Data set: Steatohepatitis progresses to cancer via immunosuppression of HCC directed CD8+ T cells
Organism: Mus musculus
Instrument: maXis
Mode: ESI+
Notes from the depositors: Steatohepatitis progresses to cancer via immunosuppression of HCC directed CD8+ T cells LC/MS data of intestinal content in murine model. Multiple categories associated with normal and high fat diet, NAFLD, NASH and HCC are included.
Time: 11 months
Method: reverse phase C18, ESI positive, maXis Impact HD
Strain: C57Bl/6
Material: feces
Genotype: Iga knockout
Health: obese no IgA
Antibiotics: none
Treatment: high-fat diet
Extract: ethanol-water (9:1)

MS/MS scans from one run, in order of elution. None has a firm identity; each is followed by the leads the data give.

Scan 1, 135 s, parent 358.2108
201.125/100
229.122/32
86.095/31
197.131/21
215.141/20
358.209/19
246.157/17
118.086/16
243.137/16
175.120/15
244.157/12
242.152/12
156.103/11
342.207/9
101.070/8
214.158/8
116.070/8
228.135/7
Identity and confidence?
Small ions: 156.103 C8H14NO2+, 118.086 C5H12NO2+, 116.070 C5H10NO2+.

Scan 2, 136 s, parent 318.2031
85.038/100
86.096/91 <C5H12N+>
173.128/86 <C8H17N2O2+>
201.124/74 <C9H17N2O3+>
120.082/38 <C8H10N+>
159.114/32
187.109/28
127.087/24 <C6H11N2O+>
143.119/23 <C7H15N2O+>
257.151/20 <C12H21N2O4+>
155.080/16
150.058/14
171.113/14 <C8H15N2O2+>
130.088/13
205.119/13 <C8H17N2O4+>
129.103/12 <C6H13N2O+>
155.106/12
104.053/12
Best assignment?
Best ion formula, uncertain: C14H28N3O5+. (p = 0.57).
Structure candidates for C14H27N3O5 [M+H]+, most likely first: 0.19 Ser-Leu-Val, CC(C)CC(NC(=O)C(N)CO)C(=O)NC(C(=O)O)C(C)C; 0.09 Leu-Ser-Val, CC(C)CC(N)C(=O)NC(CO)C(=O)NC(C(=O)O)C(C)C; 0.06 Ser-Ile-Val, CCC(C)C(NC(=O)C(N)CO)C(=O)NC(C(=O)O)C(C)C; 0.04 Ile-Ser-Val, CCC(C)C(N)C(=O)NC(CO)C(=O)NC(C(=O)O)C(C)C; 0.62 none of these

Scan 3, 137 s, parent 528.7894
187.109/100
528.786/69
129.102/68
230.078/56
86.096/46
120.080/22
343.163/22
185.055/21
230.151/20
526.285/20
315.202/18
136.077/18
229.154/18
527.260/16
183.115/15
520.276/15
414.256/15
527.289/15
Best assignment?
Small ions: 136.077 C8H10NO+, 120.080 C8H10N+, 86.096 C5H12N+.

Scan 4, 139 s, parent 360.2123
86.096/100 <C5H12N+>
229.119/72 <C10H17N2O4+>
120.080/59
360.211/56 <C16H30N3O6+ precursor>
201.125/42 <C9H17N2O3+>
221.130/37
243.138/34 <C14H17N3O+•>
228.134/29 <C10H18N3O3+>
143.120/23
242.152/23
197.131/21
175.119/20
247.114/19
116.070/18 <C5H10NO2+>
126.092/18 <C7H12NO+>
215.140/17 <C10H19N2O3+>
249.124/17 <C13H17N2O3+>
358.205/17
Which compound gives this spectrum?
Ion C16H30N3O6+, likely [M+H]+ of C16H29N3O6; structure open. This scan alone may not settle the call. (p = 0.90)

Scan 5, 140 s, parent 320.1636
120.080/100 <C8H10N+>
86.095/100
129.101/63
177.103/48 <C10H13N2O+>
173.130/46
320.162/42 <C16H22N3O4+ precursor>
229.155/35
147.076/32 <C5H11N2O3+>
201.127/31 <C14H17O+>
155.082/30 <C7H11N2O2+>
175.072/28 <C6H11N2O4+>
147.113/22 <C6H15N2O2+>
116.070/20 <C5H10NO2+>
318.195/20
187.108/19 <C8H15N2O3+>
143.117/19 <C7H15N2O+>
84.080/18
219.136/18
What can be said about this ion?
Ion C16H22N3O4+, likely [M+H]+ of C16H21N3O4; structure open. This scan alone may not settle the call. (p = 0.77).
Structure candidates for C16H21N3O4 [M+H]+, most likely first: 0.07 Gly-Phe-Pro, NCC(=O)NC(Cc1ccccc1)C(=O)N1CCCC1C(=O)O; 0.07 Gly-Pro-Phe, NCC(=O)N1CCCC1C(=O)NC(Cc1ccccc1)C(=O)O; 0.86 none of these

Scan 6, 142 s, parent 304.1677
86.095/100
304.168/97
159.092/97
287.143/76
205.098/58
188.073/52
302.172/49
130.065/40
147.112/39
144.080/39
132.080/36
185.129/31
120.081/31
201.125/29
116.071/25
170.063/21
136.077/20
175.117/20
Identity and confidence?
The ion is C16H22N3O3+. This scan alone may not settle the call.

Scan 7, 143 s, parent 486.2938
215.141/100 <C10H19N2O3+>
486.294/85 <C22H40N5O7+ precursor>
86.095/43
302.173/26
129.101/21
215.106/17 <C14H15O2+>
185.130/16
187.109/15 <C8H15N2O3+>
185.093/15 <C8H13N2O3+>
216.143/13
136.078/13
484.275/12
243.138/12 <C16H19O2+>
245.188/12 <C15H23N3+•>
157.135/12
483.258/11
120.081/11 <C8H10N+>
483.749/11
What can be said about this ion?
Ion C22H40N5O7+, likely [M+H]+ of C22H39N5O7; structure open. Likely class: Polypeptides. This scan alone may not settle the call. (p = 0.92).
Structure candidates for C22H39N5O7 [M+H]+, most likely first: 0.08 CC(C)CC(N)C(=O)NC(C)C(=O)NC(CO)C(=O)N1CCCC1C(=O)NC(C(=O)O)C(C)C (in silico); 0.03 CC(C)CC(NC(=O)C(C)N)C(=O)NC(CO)C(=O)N1CCCC1C(=O)NC(C(=O)O)C(C)C (in silico); 0.89 none of these

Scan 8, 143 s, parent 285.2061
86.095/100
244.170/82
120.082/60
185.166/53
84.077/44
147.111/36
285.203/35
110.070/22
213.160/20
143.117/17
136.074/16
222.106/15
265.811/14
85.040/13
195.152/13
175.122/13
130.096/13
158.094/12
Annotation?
Small ions: 120.082 C8H10N+, 85.040 C3H5N2O+.

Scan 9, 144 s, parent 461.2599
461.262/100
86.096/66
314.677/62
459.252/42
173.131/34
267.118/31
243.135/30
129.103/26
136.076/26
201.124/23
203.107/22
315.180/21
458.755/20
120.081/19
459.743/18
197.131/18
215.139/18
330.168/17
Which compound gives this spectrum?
Small ions: 136.076 C8H10NO+, 129.103 C6H13N2O+, 120.081 C8H10N+, 86.096 C5H12N+.

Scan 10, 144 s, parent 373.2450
86.096/100 <C5H12N+>
203.141/42 <C12H17N3+•>
373.248/33 <C17H33N4O5+ precursor>
171.114/33 <C8H15N2O2+>
243.089/29
284.196/26 <C14H26N3O3+>
143.117/25 <C7H15N2O+>
136.077/21 <C8H10NO+>
120.079/20
129.103/20 <C6H13N2O+>
187.108/17 <C8H15N2O3+>
371.221/13
201.130/13
244.166/13 <C11H22N3O3+>
365.214/12
159.081/12 <C11H11O+>
132.105/12
110.071/11 <C5H8N3+>
Best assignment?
Best ion formula, uncertain: C17H33N4O5+. This scan alone may not settle the call. (p = 0.80).
Structure candidates for C17H32N4O5 [M+H]+, most likely first: 0.04 Leu-Gln-Leu, CC(C)CC(N)C(=O)NC(CCC(N)=O)C(=O)NC(CC(C)C)C(=O)O; 0.03 Gln-Ile-Ile, CCC(C)C(NC(=O)C(NC(=O)C(N)CCC(N)=O)C(C)CC)C(=O)O; 0.03 Gln-Ile-Leu, CCC(C)C(NC(=O)C(N)CCC(N)=O)C(=O)NC(CC(C)C)C(=O)O; 0.90 none of these

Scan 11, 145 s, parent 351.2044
236.140/100 <C12H18N3O2+>
123.055/90 <C6H7N2O+>
351.204/85 <C17H27N4O4+ precursor>
136.076/35 <C8H10NO+>
86.095/27
208.146/16 <C13H20O2+•>
237.145/15
120.081/14 <C8H10N+>
221.092/13 <C11H13N2O3+>
235.108/12 <C12H15N2O3+>
207.115/12
116.071/11 <C5H10NO2+>
129.102/9 <C6H13N2O+>
193.099/8
110.072/6
349.207/6
175.120/6 <C6H15N4O2+>
143.117/6
Annotation?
Best ion formula, uncertain: C17H27N4O4+. (p = 0.54)

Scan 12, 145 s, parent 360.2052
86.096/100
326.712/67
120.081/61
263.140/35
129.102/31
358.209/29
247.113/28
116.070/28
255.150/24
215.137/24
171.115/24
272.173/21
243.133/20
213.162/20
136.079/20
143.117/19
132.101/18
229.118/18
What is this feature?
Small ions: 120.081 C8H10N+, 86.096 C5H12N+.

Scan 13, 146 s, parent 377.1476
377.147/100 <C17H21N4O6+ precursor>
243.089/29
86.096/9 <C5H12N+>
172.089/7 <C12H12O+•>
375.219/4
323.197/4
120.081/3 <C8H10N+>
244.092/3
216.079/3
359.136/3 <C17H19N4O5+>
129.104/2
261.161/2 <C15H21N2O2+>
198.066/2 <C11H8N3O+>
199.181/2
341.216/2
175.120/2 <C6H15N4O2+>
233.168/2
200.130/2
What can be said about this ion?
[M+H]+ of C17H20N4O6, probably Riboflavin, Cc1cc2nc3c(=O)[nH]c(=O)nc-3n(CC(O)C(O)C(O)CO)c2cc1C. Likely class: Pteridines and derivatives. (p = 0.74).
Structure candidates for C17H20N4O6 [M+H]+, most likely first: 0.74 Riboflavin, Cc1cc2nc3c(=O)[nH]c(=O)nc-3n(CC(O)C(O)C(O)CO)c2cc1C; 0.09 Cc1cc2nc(-c3nnco3)c(=O)n(CC(O)C(O)C(O)CO)c2cc1C; 0.06 Cc1cc2nc3[nH]c(=O)n(CC(O)C(O)C(O)CO)c(=O)c3nc2cc1C; 0.04 Cc1cccc2c1nc1c(=O)n(C)c(=O)nc-1n2CC(O)C(O)C(O)CO; 0.07 none of these

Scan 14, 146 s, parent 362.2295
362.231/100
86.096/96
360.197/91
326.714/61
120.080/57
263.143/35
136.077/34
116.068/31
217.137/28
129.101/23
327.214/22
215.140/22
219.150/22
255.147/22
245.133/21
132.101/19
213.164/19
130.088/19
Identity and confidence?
Small ions: 136.077 C8H10NO+, 120.080 C8H10N+, 86.096 C5H12N+.

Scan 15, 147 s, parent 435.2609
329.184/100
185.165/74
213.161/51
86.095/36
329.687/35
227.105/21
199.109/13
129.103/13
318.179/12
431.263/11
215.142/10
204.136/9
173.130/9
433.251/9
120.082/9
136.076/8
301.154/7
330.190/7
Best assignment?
Small ions: 136.076 C8H10NO+, 120.082 C8H10N+.
